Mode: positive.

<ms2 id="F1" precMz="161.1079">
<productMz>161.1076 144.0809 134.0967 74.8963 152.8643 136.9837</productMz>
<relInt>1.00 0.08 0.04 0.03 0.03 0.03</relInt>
<label>"precursor" "C10H10N+" "C9H12N+" "" "" ""</label>
</ms2>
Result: C10H13N2+; most likely C10H12N2 as [M+H]+. No structure assigned. A better scan would help confirm this. (p = 0.80). Collision energy 20.
Structure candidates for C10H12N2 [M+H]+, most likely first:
  Anatabine, C1=CCC(c2cccnc2)NC1 (0.15)
  Tryptamine, NCCc1c[nH]c2ccccc12 (0.03)
  something else (0.82)

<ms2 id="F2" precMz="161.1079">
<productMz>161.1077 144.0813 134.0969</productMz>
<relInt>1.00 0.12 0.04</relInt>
<label>"precursor" "C10H10N+" "C9H12N+"</label>
</ms2>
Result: C10H13N2+; most likely C10H12N2 as [M+H]+. No structure assigned. A better scan would help confirm this. (p = 0.73). Collision energy 20.
Structure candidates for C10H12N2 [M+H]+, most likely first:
  Anatabine, C1=CCC(c2cccnc2)NC1 (0.13)
  Tryptamine, NCCc1c[nH]c2ccccc12 (0.09)
  something else (0.78)

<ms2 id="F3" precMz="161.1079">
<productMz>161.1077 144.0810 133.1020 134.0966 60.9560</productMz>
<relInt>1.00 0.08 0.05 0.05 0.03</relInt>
<label>"precursor" "C10H10N+" "" "C9H12N+" ""</label>
</ms2>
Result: C10H13N2+; most likely C10H12N2 as [M+H]+. No structure assigned. A better scan would help confirm this. (p = 0.78). Collision energy 20.
Structure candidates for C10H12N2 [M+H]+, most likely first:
  Anatabine, C1=CCC(c2cccnc2)NC1 (0.11)
  Tryptamine, NCCc1c[nH]c2ccccc12 (0.08)
  6,12-diazatricyclo[7.2.1.02,7]dodeca-2(7),3,5-triene, c1cnc2c(c1)C1CCC(C2)N1 (0.03)
  something else (0.78)

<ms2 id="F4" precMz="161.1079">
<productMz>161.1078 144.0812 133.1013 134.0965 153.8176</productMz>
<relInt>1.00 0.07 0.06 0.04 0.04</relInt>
<label>"precursor" "C10H10N+" "" "C9H12N+" ""</label>
</ms2>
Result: C10H13N2+; most likely C10H12N2 as [M+H]+. No structure assigned. A better scan would help confirm this. (p = 0.77). Collision energy 20.
Structure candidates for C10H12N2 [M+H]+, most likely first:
  Anatabine, C1=CCC(c2cccnc2)NC1 (0.11)
  Tryptamine, NCCc1c[nH]c2ccccc12 (0.08)
  6,12-diazatricyclo[7.2.1.02,7]dodeca-2(7),3,5-triene, c1cnc2c(c1)C1CCC(C2)N1 (0.03)
  something else (0.78)

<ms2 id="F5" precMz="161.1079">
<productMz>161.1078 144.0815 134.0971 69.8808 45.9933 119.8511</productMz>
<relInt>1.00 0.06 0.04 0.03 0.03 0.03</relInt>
<label>"precursor" "C10H10N+" "C9H12N+" "" "" ""</label>
</ms2>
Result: C10H13N2+; most likely C10H12N2 as [M+H]+. No structure assigned. A better scan would help confirm this. (p = 0.81). Collision energy 20.
Structure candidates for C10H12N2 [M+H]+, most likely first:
  Anatabine, C1=CCC(c2cccnc2)NC1 (0.15)
  Tryptamine, NCCc1c[nH]c2ccccc12 (0.03)
  something else (0.82)

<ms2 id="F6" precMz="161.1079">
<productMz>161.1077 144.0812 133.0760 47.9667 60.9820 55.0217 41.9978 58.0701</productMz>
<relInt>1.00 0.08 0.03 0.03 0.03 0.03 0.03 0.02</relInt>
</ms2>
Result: Tentative composition C10H13N2+. A better scan would help confirm this. Collision energy 20.

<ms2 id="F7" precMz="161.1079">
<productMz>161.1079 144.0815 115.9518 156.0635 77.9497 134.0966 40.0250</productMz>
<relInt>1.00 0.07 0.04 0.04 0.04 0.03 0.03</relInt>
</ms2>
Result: Tentative composition C10H13N2+. A better scan would help confirm this. Collision energy 20.

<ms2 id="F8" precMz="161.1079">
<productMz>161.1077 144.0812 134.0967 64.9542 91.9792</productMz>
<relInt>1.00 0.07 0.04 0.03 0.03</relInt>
<label>"precursor" "C10H10N+" "C9H12N+" "" ""</label>
</ms2>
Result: C10H13N2+; most likely C10H12N2 as [M+H]+. No structure assigned. A better scan would help confirm this. (p = 0.75). Collision energy 20.
Structure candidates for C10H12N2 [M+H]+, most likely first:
  Anatabine, C1=CCC(c2cccnc2)NC1 (0.13)
  Tryptamine, NCCc1c[nH]c2ccccc12 (0.03)
  something else (0.84)

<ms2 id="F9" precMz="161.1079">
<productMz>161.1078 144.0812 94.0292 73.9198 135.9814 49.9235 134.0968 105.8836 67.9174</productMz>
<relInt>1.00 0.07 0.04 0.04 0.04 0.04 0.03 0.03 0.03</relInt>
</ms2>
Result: Tentative composition C10H13N2+. A better scan would help confirm this. Collision energy 20.

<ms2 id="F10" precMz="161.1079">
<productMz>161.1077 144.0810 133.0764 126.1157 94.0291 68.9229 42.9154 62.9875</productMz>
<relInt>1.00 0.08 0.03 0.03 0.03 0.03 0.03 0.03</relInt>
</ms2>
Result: Tentative composition C10H13N2+. A better scan would help confirm this. Collision energy 20.

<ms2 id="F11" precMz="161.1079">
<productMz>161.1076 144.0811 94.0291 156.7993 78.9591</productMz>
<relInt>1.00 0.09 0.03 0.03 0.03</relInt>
<label>"precursor" "C10H10N+" "" "" ""</label>
</ms2>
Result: C10H13N2+; most likely C10H12N2 as [M+H]+. No structure assigned. A better scan would help confirm this. (p = 0.78). Collision energy 20.
Structure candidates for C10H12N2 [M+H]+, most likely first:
  Anatabine, C1=CCC(c2cccnc2)NC1 (0.15)
  Tryptamine, NCCc1c[nH]c2ccccc12 (0.10)
  something else (0.75)

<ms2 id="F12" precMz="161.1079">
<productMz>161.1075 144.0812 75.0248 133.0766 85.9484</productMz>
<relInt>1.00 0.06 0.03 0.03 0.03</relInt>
<label>"precursor" "C10H10N+" "" "C8H9N2+" ""</label>
</ms2>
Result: C10H13N2+; most likely C10H12N2 as [M+H]+. No structure assigned. A better scan would help confirm this. (p = 0.80). Collision energy 20.
Structure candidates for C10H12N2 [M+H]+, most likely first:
  Anatabine, C1=CCC(c2cccnc2)NC1 (0.15)
  Tryptamine, NCCc1c[nH]c2ccccc12 (0.03)
  NC1c2cnccc2CC12CC2 (0.03)
  5,7-dimethyl-1H-isoindol-1-amine, Cc1cc(C)c2c(c1)C=NC2N (0.03)
  something else (0.76)

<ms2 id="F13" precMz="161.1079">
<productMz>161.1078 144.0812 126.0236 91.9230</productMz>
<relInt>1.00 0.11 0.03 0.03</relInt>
<label>"precursor" "C10H10N+" "" ""</label>
</ms2>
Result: C10H13N2+; most likely C10H12N2 as [M+H]+. No structure assigned. A better scan would help confirm this. (p = 0.78). Collision energy 20.
Structure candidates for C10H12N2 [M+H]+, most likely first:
  Anatabine, C1=CCC(c2cccnc2)NC1 (0.15)
  Tryptamine, NCCc1c[nH]c2ccccc12 (0.10)
  something else (0.75)

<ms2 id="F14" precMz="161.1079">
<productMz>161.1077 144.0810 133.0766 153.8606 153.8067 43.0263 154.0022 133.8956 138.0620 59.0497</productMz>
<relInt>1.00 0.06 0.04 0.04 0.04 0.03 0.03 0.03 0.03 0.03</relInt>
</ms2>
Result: Tentative composition C10H13N2+. A better scan would help confirm this. Collision energy 20.

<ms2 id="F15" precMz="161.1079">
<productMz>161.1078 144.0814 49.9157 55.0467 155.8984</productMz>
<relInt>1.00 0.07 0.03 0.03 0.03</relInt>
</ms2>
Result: Tentative composition C10H13N2+. A better scan would help confirm this. Collision energy 20.

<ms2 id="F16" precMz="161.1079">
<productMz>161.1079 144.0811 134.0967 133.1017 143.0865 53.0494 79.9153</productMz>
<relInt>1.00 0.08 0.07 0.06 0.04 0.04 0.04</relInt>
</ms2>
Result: C10H13N2+; most likely C10H12N2 as [M+H]+. No structure assigned. Collision energy 20.

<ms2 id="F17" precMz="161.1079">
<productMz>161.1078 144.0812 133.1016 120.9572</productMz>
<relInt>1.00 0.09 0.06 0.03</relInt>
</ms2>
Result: Tentative composition C10H13N2+. A better scan would help confirm this. Collision energy 20.

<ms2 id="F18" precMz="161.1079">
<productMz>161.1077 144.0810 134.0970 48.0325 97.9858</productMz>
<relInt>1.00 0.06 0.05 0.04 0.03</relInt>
<label>"precursor" "C10H10N+" "C9H12N+" "" ""</label>
</ms2>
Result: C10H13N2+; most likely C10H12N2 as [M+H]+. No structure assigned. A better scan would help confirm this. (p = 0.76). Collision energy 20.
Structure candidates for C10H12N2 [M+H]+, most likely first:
  Anatabine, C1=CCC(c2cccnc2)NC1 (0.13)
  Tryptamine, NCCc1c[nH]c2ccccc12 (0.03)
  something else (0.84)

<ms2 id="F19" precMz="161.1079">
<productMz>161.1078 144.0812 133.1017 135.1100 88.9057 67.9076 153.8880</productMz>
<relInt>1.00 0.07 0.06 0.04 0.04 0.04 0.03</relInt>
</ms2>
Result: Tentative composition C10H13N2+. A better scan would help confirm this. Collision energy 20.

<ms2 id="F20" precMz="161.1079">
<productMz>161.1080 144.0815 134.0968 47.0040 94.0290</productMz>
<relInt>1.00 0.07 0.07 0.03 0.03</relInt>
<label>"precursor" "C10H10N+" "C9H12N+" "" ""</label>
</ms2>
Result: Tentative composition C10H13N2+. A better scan would help confirm this. (p = 0.79). Collision energy 20.
Structure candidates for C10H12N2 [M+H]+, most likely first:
  Anatabine, C1=CCC(c2cccnc2)NC1 (0.13)
  Tryptamine, NCCc1c[nH]c2ccccc12 (0.09)
  something else (0.78)

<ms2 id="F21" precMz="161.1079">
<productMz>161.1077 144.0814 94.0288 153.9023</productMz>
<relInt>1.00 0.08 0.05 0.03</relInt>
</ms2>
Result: Tentative composition C10H13N2+. A better scan would help confirm this. Collision energy 20.

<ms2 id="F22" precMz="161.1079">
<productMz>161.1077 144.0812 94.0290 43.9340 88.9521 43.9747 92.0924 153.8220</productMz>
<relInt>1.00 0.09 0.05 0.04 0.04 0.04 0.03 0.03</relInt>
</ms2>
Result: Tentative composition C10H13N2+. A better scan would help confirm this. Collision energy 20.

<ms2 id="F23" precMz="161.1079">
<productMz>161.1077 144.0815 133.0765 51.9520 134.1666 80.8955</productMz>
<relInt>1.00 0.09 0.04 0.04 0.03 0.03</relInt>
<label>"precursor" "C10H10N+" "C8H9N2+" "" "" ""</label>
</ms2>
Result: C10H13N2+; most likely C10H12N2 as [M+H]+. No structure assigned. A better scan would help confirm this. (p = 0.79). Collision energy 20.
Structure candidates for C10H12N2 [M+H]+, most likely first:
  Anatabine, C1=CCC(c2cccnc2)NC1 (0.15)
  Tryptamine, NCCc1c[nH]c2ccccc12 (0.03)
  NC1c2cnccc2CC12CC2 (0.03)
  5,7-dimethyl-1H-isoindol-1-amine, Cc1cc(C)c2c(c1)C=NC2N (0.03)
  something else (0.76)

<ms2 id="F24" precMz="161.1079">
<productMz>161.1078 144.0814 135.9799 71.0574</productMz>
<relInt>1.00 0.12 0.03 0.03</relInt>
<label>"precursor" "C10H10N+" "" ""</label>
</ms2>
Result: C10H13N2+; most likely C10H12N2 as [M+H]+. No structure assigned. A better scan would help confirm this. (p = 0.81). Collision energy 20.
Structure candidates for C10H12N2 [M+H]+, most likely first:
  Anatabine, C1=CCC(c2cccnc2)NC1 (0.15)
  Tryptamine, NCCc1c[nH]c2ccccc12 (0.03)
  NC1c2cnccc2CC12CC2 (0.03)
  5,7-dimethyl-1H-isoindol-1-amine, Cc1cc(C)c2c(c1)C=NC2N (0.03)
  something else (0.76)

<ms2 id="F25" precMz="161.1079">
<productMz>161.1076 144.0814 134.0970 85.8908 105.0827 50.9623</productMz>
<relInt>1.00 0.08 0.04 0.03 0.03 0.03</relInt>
<label>"precursor" "C10H10N+" "C9H12N+" "" "" ""</label>
</ms2>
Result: C10H13N2+; most likely C10H12N2 as [M+H]+. No structure assigned. A better scan would help confirm this. (p = 0.81). Collision energy 20.
Structure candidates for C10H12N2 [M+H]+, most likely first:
  Anatabine, C1=CCC(c2cccnc2)NC1 (0.15)
  Tryptamine, NCCc1c[nH]c2ccccc12 (0.03)
  something else (0.82)

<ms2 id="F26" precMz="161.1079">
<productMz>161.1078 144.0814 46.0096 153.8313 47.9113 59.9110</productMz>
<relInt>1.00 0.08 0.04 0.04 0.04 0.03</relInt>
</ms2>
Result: Tentative composition C10H13N2+. A better scan would help confirm this. Collision energy 20.

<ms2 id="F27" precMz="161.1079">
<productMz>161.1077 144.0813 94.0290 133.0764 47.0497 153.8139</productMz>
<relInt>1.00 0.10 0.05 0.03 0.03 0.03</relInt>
<label>"precursor" "C10H10N+" "" "C8H9N2+" "" ""</label>
</ms2>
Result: C10H13N2+; most likely C10H12N2 as [M+H]+. No structure assigned. A better scan would help confirm this. (p = 0.82). Collision energy 20.
Structure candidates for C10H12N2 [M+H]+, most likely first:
  Anatabine, C1=CCC(c2cccnc2)NC1 (0.15)
  Tryptamine, NCCc1c[nH]c2ccccc12 (0.03)
  NC1c2cnccc2CC12CC2 (0.03)
  5,7-dimethyl-1H-isoindol-1-amine, Cc1cc(C)c2c(c1)C=NC2N (0.03)
  something else (0.76)

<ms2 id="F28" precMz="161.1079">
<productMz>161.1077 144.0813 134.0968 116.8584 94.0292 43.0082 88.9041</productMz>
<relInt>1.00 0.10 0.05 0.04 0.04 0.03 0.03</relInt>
<label>"precursor" "C10H10N+" "C9H12N+" "" "" "" ""</label>
</ms2>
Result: C10H13N2+; most likely C10H12N2 as [M+H]+. No structure assigned. A better scan would help confirm this. (p = 0.71). Collision energy 20.
Structure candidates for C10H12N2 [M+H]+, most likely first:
  Anatabine, C1=CCC(c2cccnc2)NC1 (0.10)
  Tryptamine, NCCc1c[nH]c2ccccc12 (0.05)
  something else (0.85)

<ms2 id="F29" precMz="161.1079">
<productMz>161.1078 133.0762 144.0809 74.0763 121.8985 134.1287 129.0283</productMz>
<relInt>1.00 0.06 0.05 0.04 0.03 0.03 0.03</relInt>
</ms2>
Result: Tentative composition C10H13N2+. A better scan would help confirm this. Collision energy 20.

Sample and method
Species: Bacteroides uniformis
Instrument: Thermo Orbitrap Exploris 480
Run details: strain: strain G9; medium: tryptic soy broth; material: culture supernatant; condition: Control; chromatography: Reversed phase; CORTECS UPLC T3 (50 x 2.1mm, 1.6um)
Title: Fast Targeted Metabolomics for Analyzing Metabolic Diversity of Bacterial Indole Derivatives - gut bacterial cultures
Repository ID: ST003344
